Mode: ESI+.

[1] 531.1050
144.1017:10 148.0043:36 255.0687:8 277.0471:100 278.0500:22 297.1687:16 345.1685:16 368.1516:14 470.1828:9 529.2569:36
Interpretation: Ion formula C30H20NaO8+; adduct and structure open. This scan alone may not settle the call. Some main peaks are unassigned, so the spectrum may be mixed. Observed at 4.0 min.

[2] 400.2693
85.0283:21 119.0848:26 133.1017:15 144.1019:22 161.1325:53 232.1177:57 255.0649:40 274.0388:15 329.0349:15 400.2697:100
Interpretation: Tentatively the lipid CAR 14:2;O2 (C21H37NO6, [M+H]+). Observed at 4.0 min.
Assigned peaks: 85.0283 = C4H5O2+; 119.0848 = C9H11+; 133.1017 = C10H13+; 144.1019 = C7H14NO2+; 161.1325 = C12H17+; 232.1177 = C10H18NO5+; 400.2697 = precursor

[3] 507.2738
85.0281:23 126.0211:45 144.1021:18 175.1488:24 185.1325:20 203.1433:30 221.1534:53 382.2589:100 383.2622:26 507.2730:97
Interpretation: Tentative composition C23H43N2O8S+. Observed at 4.1 min.
Assigned peaks: 85.0281 = C4H5O2+; 144.1021 = C7H14NO2+; 175.1488 = C13H19+; 185.1325 = C14H17+; 203.1433 = C14H19O+; 221.1534 = C14H21O2+; 382.2589 = C21H36NO5+; 507.2730 = precursor

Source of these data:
Organism: Acinonyx jubatus
Instrument: maXis
Preparation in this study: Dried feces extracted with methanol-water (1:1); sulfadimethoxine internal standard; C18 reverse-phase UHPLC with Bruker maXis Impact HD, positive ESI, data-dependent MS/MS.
Method: C18 positive ESI maXis
Material: feces
Health: healthy
Treatment: original diet (Special Beef)
Dataset: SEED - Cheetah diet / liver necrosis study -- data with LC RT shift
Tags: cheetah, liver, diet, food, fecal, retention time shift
